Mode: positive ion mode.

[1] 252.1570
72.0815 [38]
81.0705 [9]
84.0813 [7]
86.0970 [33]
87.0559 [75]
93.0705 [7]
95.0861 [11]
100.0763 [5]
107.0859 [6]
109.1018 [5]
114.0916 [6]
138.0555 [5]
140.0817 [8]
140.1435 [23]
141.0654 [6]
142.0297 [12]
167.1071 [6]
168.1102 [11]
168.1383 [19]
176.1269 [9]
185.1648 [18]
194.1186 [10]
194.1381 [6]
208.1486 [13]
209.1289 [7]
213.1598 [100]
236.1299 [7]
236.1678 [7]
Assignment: The ion is C12H23NNaO3+. Another ion of the same compound would help confirm this. Some main peaks are unassigned, so the spectrum may be mixed. Eluted at 543 s.

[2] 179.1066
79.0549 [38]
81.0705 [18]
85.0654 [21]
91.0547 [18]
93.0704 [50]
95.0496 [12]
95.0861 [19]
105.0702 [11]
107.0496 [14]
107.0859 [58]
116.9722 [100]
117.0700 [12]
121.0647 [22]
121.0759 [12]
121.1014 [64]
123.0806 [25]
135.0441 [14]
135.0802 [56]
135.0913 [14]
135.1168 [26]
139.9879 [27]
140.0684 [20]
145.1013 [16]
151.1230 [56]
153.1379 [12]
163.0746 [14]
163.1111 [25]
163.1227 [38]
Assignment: The ion is C11H15O2+. (p = 0.96). Eluted at 545 s.

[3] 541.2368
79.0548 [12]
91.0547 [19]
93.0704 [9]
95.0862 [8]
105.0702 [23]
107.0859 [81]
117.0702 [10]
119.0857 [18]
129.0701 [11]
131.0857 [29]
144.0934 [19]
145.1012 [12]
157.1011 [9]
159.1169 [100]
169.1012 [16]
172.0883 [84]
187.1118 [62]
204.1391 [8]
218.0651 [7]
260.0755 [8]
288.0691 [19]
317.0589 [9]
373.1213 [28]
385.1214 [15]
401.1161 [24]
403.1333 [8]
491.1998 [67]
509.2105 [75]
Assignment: Fragments: 159.1169 C12H15+, 107.0859 C8H11+. Best ion formula, uncertain: C29H37N2O6S+. (p = 0.64). Eluted at 545 s.

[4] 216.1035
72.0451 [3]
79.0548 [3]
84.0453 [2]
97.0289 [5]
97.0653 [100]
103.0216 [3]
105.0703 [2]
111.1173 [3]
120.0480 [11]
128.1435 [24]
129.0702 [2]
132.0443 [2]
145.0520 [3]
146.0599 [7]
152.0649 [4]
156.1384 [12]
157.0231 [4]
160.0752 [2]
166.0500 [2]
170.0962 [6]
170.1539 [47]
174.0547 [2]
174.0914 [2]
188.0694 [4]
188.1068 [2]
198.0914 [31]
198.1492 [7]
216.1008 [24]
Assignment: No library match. No formula scored well. Small ions: 156.1384 C9H18NO+, 128.1435 C8H18N+, 97.0653 C6H9O+. Eluted at 547 s.

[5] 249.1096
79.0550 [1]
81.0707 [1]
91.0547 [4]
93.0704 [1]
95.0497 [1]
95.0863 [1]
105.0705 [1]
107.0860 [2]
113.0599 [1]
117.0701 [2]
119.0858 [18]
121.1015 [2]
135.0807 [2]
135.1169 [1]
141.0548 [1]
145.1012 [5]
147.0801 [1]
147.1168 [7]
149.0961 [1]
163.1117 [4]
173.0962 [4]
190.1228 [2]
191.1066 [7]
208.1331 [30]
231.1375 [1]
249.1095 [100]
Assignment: Best ion formula, uncertain: C12H18NaO4+. A better scan would help confirm this. (p = 0.90). Eluted at 547 s.
Possible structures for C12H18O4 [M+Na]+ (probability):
- diethyl (1S,2S)-4-methylidenecyclopentane-1,2-dicarboxylate, C=C1CC(C(=O)OCC)C(C(=O)OCC)C1 4%
- CC12CCCC(=O)C1(O)CC(C(=O)O)CC2 3%
- CC1(C(=O)O)CCC(C2CCCCC2=O)O1 (in silico) 3%
- none of these 90%

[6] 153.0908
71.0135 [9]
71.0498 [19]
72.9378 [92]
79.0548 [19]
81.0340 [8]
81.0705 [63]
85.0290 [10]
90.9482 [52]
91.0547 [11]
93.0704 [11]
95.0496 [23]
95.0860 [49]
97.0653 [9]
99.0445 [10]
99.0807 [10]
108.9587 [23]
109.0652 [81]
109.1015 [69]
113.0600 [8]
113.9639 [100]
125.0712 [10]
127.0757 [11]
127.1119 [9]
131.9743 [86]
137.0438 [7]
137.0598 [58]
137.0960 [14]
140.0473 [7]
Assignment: Fragments: 109.1015 C8H13+, 109.0652 C7H9O+. The ion is C9H13O2+. (p = 0.95). Eluted at 548 s.

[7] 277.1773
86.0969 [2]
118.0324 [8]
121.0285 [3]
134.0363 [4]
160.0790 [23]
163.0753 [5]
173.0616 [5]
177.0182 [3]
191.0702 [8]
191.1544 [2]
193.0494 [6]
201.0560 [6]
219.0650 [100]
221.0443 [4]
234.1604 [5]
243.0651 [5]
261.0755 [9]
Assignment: The ion is C15H26NaO3+. Another ion of the same compound would help confirm this. Some main peaks are unassigned, so the spectrum may be mixed. Eluted at 549 s.

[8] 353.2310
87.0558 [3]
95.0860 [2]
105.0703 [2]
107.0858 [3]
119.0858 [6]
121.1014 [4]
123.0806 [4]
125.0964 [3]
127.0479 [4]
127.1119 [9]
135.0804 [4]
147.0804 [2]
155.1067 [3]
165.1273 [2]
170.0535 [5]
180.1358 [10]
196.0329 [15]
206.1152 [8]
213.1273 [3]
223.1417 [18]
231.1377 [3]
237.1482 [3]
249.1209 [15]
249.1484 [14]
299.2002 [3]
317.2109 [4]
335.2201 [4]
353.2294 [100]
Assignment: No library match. No formula scored well. Neutral losses: H2O to 335.2201, 2 H2O to 317.2109, 3 H2O to 299.2002. Small ions: 127.1119 C8H15O+, 123.0806 C8H11O+, 119.0858 C9H11+. Eluted at 550 s.

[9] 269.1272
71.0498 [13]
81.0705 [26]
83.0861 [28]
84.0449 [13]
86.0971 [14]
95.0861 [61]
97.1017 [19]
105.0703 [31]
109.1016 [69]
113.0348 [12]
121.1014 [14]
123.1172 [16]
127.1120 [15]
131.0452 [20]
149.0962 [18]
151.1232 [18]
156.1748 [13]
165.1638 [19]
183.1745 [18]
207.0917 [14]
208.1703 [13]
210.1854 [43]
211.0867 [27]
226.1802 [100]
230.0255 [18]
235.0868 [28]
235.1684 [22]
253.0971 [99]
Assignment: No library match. No formula scored well. Small ions: 109.1016 C8H13+, 105.0703 C8H9+, 95.0861 C7H11+. Eluted at 550 s.

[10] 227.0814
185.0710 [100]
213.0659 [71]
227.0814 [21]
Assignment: Fragment formulas: 213.0659 C12H9N2O2+, 185.0710 C11H9N2O+. [M+H]+ of C13H10N2O2; best candidate, uncertain: methyl 9H-pyrido[3,4-b]indole-3-carboxylate, COC(=O)c1cc2c(cn1)[nH]c1ccccc12. (p = 0.63). Eluted at 550 s.
Possible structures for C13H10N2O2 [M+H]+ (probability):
- methyl 9H-pyrido[3,4-b]indole-3-carboxylate, COC(=O)c1cc2c(cn1)[nH]c1ccccc12 63%
- COC(=O)c1nccc2c1[nH]c1ccccc12 12%
- none of these 25%

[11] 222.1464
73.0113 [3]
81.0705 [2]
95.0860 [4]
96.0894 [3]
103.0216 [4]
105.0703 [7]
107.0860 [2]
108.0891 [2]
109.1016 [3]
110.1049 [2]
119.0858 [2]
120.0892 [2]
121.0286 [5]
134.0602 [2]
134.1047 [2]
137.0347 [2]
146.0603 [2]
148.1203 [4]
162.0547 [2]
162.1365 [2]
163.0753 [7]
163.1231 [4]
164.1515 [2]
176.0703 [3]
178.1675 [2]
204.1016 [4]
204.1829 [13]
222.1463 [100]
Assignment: The ion is C11H21NNaO2+. Another ion of the same compound would help confirm this. Eluted at 550 s.

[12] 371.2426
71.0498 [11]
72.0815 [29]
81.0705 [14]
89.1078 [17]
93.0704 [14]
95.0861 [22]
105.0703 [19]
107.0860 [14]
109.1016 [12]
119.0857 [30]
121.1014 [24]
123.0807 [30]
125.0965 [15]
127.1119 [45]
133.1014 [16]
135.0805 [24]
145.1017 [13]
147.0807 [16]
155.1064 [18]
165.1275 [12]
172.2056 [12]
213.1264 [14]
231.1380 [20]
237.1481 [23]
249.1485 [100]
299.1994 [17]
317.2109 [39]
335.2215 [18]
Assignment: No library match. No formula scored well. Neutral losses: 2 H2O to 335.2215, 3 H2O to 317.2109. Small ions: 127.1119 C8H15O+, 123.0807 C8H11O+, 119.0857 C9H11+. Eluted at 551 s.

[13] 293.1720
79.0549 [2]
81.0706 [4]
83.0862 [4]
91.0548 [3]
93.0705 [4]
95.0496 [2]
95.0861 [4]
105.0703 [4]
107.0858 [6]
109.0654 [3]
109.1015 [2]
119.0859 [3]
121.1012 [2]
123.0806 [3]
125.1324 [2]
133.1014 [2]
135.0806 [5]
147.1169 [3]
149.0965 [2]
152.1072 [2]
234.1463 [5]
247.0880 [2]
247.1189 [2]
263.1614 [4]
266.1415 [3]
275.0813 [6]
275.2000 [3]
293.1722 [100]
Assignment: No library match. No formula scored well. Neutral losses: CH2O to 263.1614. Small ions: 123.0806 C8H11O+, 107.0858 C8H11+, 95.0861 C7H11+. Eluted at 552 s.

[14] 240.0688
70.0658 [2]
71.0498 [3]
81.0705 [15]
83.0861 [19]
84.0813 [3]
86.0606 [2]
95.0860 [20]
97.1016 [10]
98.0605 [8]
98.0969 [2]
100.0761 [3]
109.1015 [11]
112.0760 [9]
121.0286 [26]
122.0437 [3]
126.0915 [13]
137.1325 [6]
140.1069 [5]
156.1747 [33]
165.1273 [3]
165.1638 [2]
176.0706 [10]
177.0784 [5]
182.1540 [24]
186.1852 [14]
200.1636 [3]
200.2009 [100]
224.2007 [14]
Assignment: Best ion formula, uncertain: C11H14NO3S+. A better scan would help confirm this. Some main peaks are unassigned, so the spectrum may be mixed. Eluted at 553 s.

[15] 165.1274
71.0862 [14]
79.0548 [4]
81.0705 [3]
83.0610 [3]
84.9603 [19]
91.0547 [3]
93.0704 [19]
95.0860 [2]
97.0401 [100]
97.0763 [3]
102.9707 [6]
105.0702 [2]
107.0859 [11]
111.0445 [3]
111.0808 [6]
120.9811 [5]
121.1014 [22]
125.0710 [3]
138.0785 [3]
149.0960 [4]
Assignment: Fragment formulas: 121.1014 C9H13+, 93.0704 C7H9+. The ion is C11H17O+. Some main peaks are unassigned, so the spectrum may be mixed. Eluted at 553 s.

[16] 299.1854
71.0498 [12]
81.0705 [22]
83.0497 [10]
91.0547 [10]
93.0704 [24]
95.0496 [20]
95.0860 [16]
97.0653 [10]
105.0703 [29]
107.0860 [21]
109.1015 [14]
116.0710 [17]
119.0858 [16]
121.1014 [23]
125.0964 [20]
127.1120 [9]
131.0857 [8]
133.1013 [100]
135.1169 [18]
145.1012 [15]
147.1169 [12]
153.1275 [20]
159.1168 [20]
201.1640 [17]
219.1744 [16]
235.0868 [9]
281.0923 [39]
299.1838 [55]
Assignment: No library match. No formula scored well. Neutral losses: C6H10O4 to 153.1275. Small ions: 133.1013 C10H13+, 105.0703 C8H9+, 93.0704 C7H9+. Eluted at 553 s.

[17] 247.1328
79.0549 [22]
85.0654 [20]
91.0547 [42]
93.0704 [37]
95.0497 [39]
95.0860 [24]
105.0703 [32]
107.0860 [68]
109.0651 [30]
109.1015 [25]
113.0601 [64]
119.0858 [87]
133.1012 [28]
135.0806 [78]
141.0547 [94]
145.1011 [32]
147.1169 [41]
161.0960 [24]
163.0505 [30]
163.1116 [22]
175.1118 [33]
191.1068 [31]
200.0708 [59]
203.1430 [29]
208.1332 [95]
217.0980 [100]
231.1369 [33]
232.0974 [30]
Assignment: The ion is C15H19O3+. (p = 1.00). Eluted at 554 s.

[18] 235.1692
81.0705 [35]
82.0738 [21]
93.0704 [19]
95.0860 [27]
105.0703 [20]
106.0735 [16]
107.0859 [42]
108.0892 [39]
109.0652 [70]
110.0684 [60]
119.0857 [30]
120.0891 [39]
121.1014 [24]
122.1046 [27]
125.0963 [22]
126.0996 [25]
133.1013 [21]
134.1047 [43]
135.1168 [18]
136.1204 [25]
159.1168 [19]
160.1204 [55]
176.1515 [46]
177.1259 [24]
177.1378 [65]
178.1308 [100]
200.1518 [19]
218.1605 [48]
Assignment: Ion C15H23O2+, likely [M+H]+ of C15H22O2; structure open. Some main peaks are unassigned, so the spectrum may be mixed. Eluted at 557 s.

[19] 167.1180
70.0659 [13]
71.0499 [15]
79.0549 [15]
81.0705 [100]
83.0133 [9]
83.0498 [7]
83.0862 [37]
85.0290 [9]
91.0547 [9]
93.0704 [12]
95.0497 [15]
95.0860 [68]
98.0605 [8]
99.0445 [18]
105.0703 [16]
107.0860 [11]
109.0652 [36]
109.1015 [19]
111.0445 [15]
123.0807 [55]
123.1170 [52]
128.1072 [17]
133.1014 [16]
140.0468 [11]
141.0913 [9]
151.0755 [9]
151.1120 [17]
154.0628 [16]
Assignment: Best ion formula, uncertain: C9H15N2O+. (p = 0.79). Eluted at 559 s.

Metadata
Source: Streptomyces scabies
Acquired on: Q Exactive
Extract: methanol
Genotype: wild type
Medium: YMS
Data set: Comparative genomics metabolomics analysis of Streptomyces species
